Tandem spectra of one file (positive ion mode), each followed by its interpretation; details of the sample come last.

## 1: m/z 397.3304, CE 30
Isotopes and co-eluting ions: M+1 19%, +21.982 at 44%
OTHER PEAKS (0-25%) | 58.0063 232.1406 308.0308
MAIN PEAKS (25-100%) | 57.0699 [C4H9+] 69.0696 [C5H9+] 71.0489 [C4H7O+] 71.0855 [C5H11+] 81.0699 [C6H9+] 83.0854 [C6H11+] 85.0643 [C5H9O+] 85.1008 [C6H13+] 92.0059 92.0121 95.0854 [C7H11+] 97.1007 [C7H13+] 109.1010 [C8H13+] 397.3298 [C24H45O4+ precursor]
Tentative composition C24H45O4+. May be an in-source fragment. It comes off at 22.1 min.

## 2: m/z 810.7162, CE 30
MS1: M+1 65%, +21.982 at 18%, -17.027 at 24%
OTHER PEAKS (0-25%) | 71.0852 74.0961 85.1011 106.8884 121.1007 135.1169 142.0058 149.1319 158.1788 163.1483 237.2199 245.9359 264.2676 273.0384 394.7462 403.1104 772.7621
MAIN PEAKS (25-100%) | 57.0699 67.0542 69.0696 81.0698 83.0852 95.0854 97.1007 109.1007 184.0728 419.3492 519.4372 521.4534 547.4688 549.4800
By mass alone: 163.1483 C12H19+, 149.1319 C11H17+, 135.1169 C10H15+, 121.1007 C9H13+, 109.1007 C8H13+, 97.1007 C7H13+, 95.0854 C7H11+, 85.1011 C6H13+, 83.0852 C6H11+, 81.0698 C6H9+, 74.0961 C4H12N+, 71.0852 C5H11+, 69.0696 C5H9+, 67.0542 C5H7+, 57.0699 C4H9+. It comes off at 22.1 min.

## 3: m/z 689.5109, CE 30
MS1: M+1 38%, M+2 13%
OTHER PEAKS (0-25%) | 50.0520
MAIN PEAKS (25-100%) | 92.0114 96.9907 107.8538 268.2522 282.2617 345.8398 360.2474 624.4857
Composition C40H74KO6+; not identified further. This ion alone may not settle the call. It comes off at 22.2 min.

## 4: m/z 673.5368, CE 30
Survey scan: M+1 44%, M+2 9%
OTHER PEAKS (0-25%) | 55.0543 [C4H7+] 57.0699 [C4H9+] 67.0542 [C5H7+] 69.0696 [C5H9+] 71.0491 [C4H7O+] 71.0855 [C5H11+] 81.0698 [C6H9+] 83.0853 [C6H11+] 85.0647 [C5H9O+] 85.1012 [C6H13+] 92.0095 95.0850 [C7H11+] 97.1008 [C7H13+] 99.0805 [C6H11O+] 109.1008 [C8H13+] 121.1012 [C9H13+] 123.1166 [C9H15+] 135.1168 [C10H15+] 137.1329 [C10H17+] 172.1674 381.2991 [C23H41O4+] 387.4049 395.3136 397.3293 [C24H45O4+] 403.2807 [C23H40NaO4+] 409.3294 [C25H45O4+] 417.2981 419.3124 [C24H44NaO4+] 431.3139 535.4718 [C34H63O4+] 549.4850 557.4549 563.5024 [C36H67O4+] 571.4701 585.4788
MAIN PEAKS (25-100%) | 673.5359 [C40H74NaO6+ precursor]
Tentative composition C40H74NaO6+. It comes off at 22.1 min.

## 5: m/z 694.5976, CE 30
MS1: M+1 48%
OTHER PEAKS (0-25%) | 57.0700 [C4H9+] 60.0808 67.0543 69.0697 [C5H9+] 71.0853 [C5H11+] 81.0697 [C6H9+] 83.0852 [C6H11+] 85.0644 [C5H9O+] 95.0853 [C7H11+] 97.1011 [C7H13+] 99.0803 121.1006 [C9H13+] 135.1163 395.3157 [C24H43O4+] 409.3307 [C25H45O4+] 423.3461 [C26H47O4+] 561.4849 575.5023 [C37H67O4+]
MAIN PEAKS (25-100%) | 102.1273
Tentative composition C42H80NO6+. Likely class: Glycerolipids. It comes off at 22.1 min.

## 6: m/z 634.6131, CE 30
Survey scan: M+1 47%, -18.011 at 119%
OTHER PEAKS (0-25%) | 82.0648 89.0595 92.0100 133.0860 250.2503 280.2640 447.8867
MAIN PEAKS (25-100%) | 262.2525 [C18H32N+]
A weak lead: Cer 41:2;O2, C41H79NO3, [M+H]+. It comes off at 22.2 min.

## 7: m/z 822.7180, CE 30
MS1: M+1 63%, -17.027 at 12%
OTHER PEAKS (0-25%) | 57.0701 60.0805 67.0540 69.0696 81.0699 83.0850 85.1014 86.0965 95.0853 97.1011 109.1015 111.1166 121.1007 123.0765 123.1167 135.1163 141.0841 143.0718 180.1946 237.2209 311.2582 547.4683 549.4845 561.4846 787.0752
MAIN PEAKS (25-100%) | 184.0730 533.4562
By mass alone: 135.1163 C10H15+, 123.1167 C9H15+, 121.1007 C9H13+, 111.1166 C8H15+, 97.1011 C7H13+, 95.0853 C7H11+, 86.0965 C5H12N+, 85.1014 C6H13+, 83.0850 C6H11+, 81.0699 C6H9+, 69.0696 C5H9+, 67.0540 C5H7+, 60.0805 C3H10N+, 57.0701 C4H9+. It comes off at 22.1 min.

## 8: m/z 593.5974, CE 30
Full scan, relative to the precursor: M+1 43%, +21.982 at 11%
OTHER PEAKS (0-25%) | 327.3359 [C20H43N2O+]
MAIN PEAKS (25-100%) | 309.3247 [C20H41N2+] 310.3095 [C20H40NO+]
[M+H]+ of C38H76N2O2; probably CCCCCCCCCCCCCCCCCC(=O)NCCNC(=O)CCCCCCCCCCCCCCCCC or a near isomer. Likely class: Fatty Acyls. It comes off at 22.1 min.
Candidates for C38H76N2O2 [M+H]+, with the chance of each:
CCCCCCCCCCCCCCCCCC(=O)NCCNC(=O)CCCCCCCCCCCCCCCCC, p=75%
none of these, p=25%

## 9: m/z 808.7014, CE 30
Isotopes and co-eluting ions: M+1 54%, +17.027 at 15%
OTHER PEAKS (0-25%) | 90.9093 102.1273 [C6H16N+] 107.0856 [C8H11+] 135.1170 [C10H15+] 137.1322 [C10H17+] 211.8697 214.0210 319.7549 483.4245
MAIN PEAKS (25-100%) | 57.0699 [C4H9+] 69.0696 [C5H9+] 71.0856 [C5H11+] 81.0699 [C6H9+] 83.0853 [C6H11+] 85.1004 [C6H13+] 92.0096 95.0854 [C7H11+] 97.1007 [C7H13+] 109.1007 [C8H13+] 123.1172 [C9H15+] 243.1936 378.3404 480.9452 482.8005 535.4326 [C33H59O5+] 537.4521 549.4894 620.5659
Tentative composition C49H94NO7+. It comes off at 22.2 min.

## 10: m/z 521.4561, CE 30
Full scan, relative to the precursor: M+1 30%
OTHER PEAKS (0-25%) | 61.9995 74.0962 75.1000 111.1167 [C8H15+] 128.0692 164.8004 233.8775
MAIN PEAKS (25-100%) | 57.0699 [C4H9+] 67.0542 [C5H7+] 69.0699 [C5H9+] 71.0854 [C5H11+] 81.0698 [C6H9+] 83.0852 [C6H11+] 85.1008 [C6H13+] 92.0087 93.0364 95.0853 [C7H11+] 97.1010 [C7H13+] 109.1007 [C8H13+] 121.1006 [C9H13+] 466.6949 468.6862 521.4537 [C33H61O4+ precursor]
Composition C33H61O4+; not identified further. Likely class: Glycerolipids. It comes off at 22.2 min.

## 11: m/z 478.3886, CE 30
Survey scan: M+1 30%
MAIN PEAKS (25-100%) | 88.1118 [C5H14N+]
Tentative composition C29H52NO4+. It comes off at 22.2 min.

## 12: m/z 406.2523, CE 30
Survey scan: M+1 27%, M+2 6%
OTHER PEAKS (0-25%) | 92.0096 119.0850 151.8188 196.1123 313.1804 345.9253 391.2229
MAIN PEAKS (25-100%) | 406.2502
Composition C30H32N+; not identified further. A better scan would help confirm this. It comes off at 22.2 min.

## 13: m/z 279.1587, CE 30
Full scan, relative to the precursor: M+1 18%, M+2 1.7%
OTHER PEAKS (0-25%) | 57.0700 [C4H9+] 71.0854 [C5H11+] 167.0329
MAIN PEAKS (25-100%) | 149.0226 [C8H5O3+]
[M+H]+ of C16H22O4; best candidate, uncertain: MEHP, CCCCC(CC)COC(=O)c1ccccc1C(=O)O. Likely class: Benzene and substituted derivatives. It comes off at 22.2 min.
Candidates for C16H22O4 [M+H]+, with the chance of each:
MEHP, CCCCC(CC)COC(=O)c1ccccc1C(=O)O, p=66%
Octyl hydrogen phthalate, CCCCCCCCOC(=O)c1ccccc1C(=O)O, p=4%
none of these, p=30%

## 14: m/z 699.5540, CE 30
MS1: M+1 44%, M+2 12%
OTHER PEAKS (0-25%) | 50.0219 57.0699 [C4H9+] 67.0542 [C5H7+] 69.0698 [C5H9+] 74.0505 81.0697 [C6H9+] 83.0850 [C6H11+] 85.0646 [C5H9O+] 92.0060 92.0124 95.0854 [C7H11+] 97.1011 [C7H13+] 105.0001 109.1011 [C8H13+] 123.1166 [C9H15+] 135.1162 [C10H15+] 262.2342 395.3155 [C24H43O4+] 409.3297 [C25H45O4+] 417.2917 423.3469 [C26H47O4+] 431.3130 445.3280 [C26H46NaO4+] 555.8680 575.4957 589.5120 597.4847
MAIN PEAKS (25-100%) | 74.0962 699.5518 [C42H76NaO6+ precursor]
Composition C42H76NaO6+; not identified further. Likely class: Glycerolipids. This ion alone may not settle the call. It comes off at 22.2 min.

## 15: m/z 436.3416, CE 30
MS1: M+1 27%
OTHER PEAKS (0-25%) | 57.0700 [C4H9+] 71.0854 [C5H11+] 92.0091 167.0336 [C8H7O4+]
MAIN PEAKS (25-100%) | 149.0231 [C8H5O3+]
Likely formula C26H42O4 ([M+NH4]+, ion C26H46NO4+). It comes off at 22.2 min.
Candidates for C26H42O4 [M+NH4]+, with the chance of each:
Dinonyl phthalate, CCCCCCCCCOC(=O)c1ccccc1C(=O)OCCCCCCCCC, p=11%
Octyl decyl phthalate, CCCCCCCCCCOC(=O)c1ccccc1C(=O)OCCCCCCCC, p=5%
1-O-heptyl 2-O-undecyl benzene-1,2-dicarboxylate, CCCCCCCCCCCOC(=O)c1ccccc1C(=O)OCCCCCCC, p=4%
bis(2-ethylheptyl) benzene-1,2-dicarboxylate, CCCCCC(CC)COC(=O)c1ccccc1C(=O)OCC(CC)CCCCC, p=3%
none of these, p=77%

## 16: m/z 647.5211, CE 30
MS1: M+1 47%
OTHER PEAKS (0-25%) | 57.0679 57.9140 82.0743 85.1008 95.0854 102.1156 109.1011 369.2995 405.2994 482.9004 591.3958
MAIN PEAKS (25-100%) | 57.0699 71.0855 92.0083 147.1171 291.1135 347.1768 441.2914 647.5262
By mass alone: 109.1011 C8H13+, 95.0854 C7H11+, 85.1008 C6H13+, 71.0855 C5H11+, 57.0699 C4H9+. It comes off at 22.2 min.

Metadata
Species: Mus musculus
MS platform: Thermo Q Exactive Orbitrap
Sample metadata: time: 96 h; genotype: wild type; treatment: branched-chain fatty acid mix (iso-FA 16:0, iso-FA 17:0, anteiso-FA 17:0); strain: 3T3-L1; dose: 100 uM; material: differentiated adipocytes (cultured cells)
Dataset: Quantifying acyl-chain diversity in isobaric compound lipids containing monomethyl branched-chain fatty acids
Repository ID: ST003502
